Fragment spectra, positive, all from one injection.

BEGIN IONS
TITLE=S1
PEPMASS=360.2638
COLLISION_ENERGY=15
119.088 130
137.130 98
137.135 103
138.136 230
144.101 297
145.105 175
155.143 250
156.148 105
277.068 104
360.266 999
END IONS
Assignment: No confident formula. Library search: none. tR 6.7 min.

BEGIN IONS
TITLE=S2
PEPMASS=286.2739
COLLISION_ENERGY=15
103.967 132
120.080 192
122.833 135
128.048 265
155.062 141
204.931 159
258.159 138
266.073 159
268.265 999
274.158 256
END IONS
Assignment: Ion formula probably C17H36NO2+. Much of the strong signal is not assigned to this ion. tR 7.5 min.

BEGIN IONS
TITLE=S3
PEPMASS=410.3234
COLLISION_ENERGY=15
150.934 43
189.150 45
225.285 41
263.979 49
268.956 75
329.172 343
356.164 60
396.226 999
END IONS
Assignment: Ion formula probably C22H45NNaO4+. Another ion of the same compound would help confirm this. Much of the strong signal is not assigned to this ion. tR 8.1 min.

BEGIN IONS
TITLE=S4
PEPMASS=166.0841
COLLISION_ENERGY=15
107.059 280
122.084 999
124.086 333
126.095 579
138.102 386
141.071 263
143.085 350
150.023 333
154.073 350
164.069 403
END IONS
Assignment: Ion formula probably C7H13NNaO2+. Another ion of the same compound would help confirm this. Much of the strong signal is not assigned to this ion. tR 9.5 min.

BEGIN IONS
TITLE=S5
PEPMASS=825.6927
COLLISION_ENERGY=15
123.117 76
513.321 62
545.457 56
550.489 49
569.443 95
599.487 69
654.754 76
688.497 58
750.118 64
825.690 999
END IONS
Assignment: Ion formula probably C51H94NaO6+. Another ion of the same compound would help confirm this. tR 10.9 min.

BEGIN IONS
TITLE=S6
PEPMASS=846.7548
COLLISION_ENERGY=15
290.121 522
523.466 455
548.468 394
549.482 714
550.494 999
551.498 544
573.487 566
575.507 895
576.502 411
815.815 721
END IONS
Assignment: Composition C53H100NO6+; not identified further. tR 10.9 min.

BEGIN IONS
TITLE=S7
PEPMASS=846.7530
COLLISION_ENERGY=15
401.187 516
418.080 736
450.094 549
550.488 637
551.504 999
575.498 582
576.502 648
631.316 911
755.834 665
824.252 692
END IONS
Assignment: Ion formula probably C53H100NO6+. Much of the strong signal is not assigned to this ion. tR 11.5 min.

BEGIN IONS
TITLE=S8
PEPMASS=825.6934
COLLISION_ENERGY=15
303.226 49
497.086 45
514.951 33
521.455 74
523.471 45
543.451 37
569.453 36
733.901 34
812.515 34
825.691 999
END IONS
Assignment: Ion formula probably C53H93O6+. Another ion of the same compound would help confirm this. The spectrum may be mixed. tR 11.7 min.

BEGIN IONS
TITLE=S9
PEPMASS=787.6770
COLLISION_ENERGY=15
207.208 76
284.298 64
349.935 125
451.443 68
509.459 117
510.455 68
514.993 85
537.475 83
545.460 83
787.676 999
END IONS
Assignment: Ion formula probably C48H92NaO6+. Another ion of the same compound would help confirm this. tR 11.8 min.

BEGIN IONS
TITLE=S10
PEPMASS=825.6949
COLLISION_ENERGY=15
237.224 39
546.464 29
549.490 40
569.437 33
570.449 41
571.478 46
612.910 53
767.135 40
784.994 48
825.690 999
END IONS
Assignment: Ion formula probably C51H94NaO6+. Another ion of the same compound would help confirm this. tR 12.4 min.

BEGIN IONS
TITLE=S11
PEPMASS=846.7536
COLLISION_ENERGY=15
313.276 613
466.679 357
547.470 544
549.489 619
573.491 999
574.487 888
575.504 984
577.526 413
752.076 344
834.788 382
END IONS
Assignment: Composition C53H100NO6+; not identified further. tR 12.4 min.

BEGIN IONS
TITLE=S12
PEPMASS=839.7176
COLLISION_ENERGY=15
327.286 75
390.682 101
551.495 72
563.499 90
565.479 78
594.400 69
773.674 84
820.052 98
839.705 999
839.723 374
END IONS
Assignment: Ion formula probably C52H96NaO6+. Another ion of the same compound would help confirm this. The spectrum may be mixed. tR 12.4 min.

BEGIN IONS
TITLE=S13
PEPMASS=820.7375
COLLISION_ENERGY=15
163.146 265
280.263 413 C18H34NO+
311.256 392 C19H35O3+
548.476 268
549.488 999 C35H65O4+
550.577 223
575.497 278
575.509 225 C37H67O4+
576.503 297 C36H66NO4+
771.463 244
END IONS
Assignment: Ion formula probably C51H98NO6+. Likely class: Glycerolipids. tR 12.5 min.

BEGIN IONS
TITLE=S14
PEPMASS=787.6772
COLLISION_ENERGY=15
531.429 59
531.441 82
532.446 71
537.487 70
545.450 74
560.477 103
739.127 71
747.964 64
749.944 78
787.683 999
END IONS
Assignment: Ion formula probably C48H92NaO6+. Another ion of the same compound would help confirm this. tR 13.0 min.

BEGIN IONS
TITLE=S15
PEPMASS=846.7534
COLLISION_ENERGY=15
549.480 589
563.518 223
573.482 999
574.485 491
575.501 503 C37H67O4+
577.515 237 C37H69O4+
578.522 175
659.606 166
737.251 166
846.762 231 C53H100NO6+ precursor
END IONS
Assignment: Composition C53H100NO6+; not identified further. Likely class: Glycerolipids. tR 13.0 min.

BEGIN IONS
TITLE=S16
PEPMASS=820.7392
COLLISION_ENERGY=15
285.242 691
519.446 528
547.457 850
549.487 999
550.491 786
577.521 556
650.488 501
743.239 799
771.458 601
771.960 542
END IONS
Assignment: Ion formula probably C51H98NO6+. Much of the strong signal is not assigned to this ion. tR 13.1 min.

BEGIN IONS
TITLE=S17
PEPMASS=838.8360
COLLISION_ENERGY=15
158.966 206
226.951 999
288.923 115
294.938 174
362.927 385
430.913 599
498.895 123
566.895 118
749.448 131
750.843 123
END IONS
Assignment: Likely salt cluster ion: C12H8O20F6Na11+. This scan alone may not settle the call. tR 13.4 min.

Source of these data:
Mass spectrometer: Waters SYNAPT G2-S
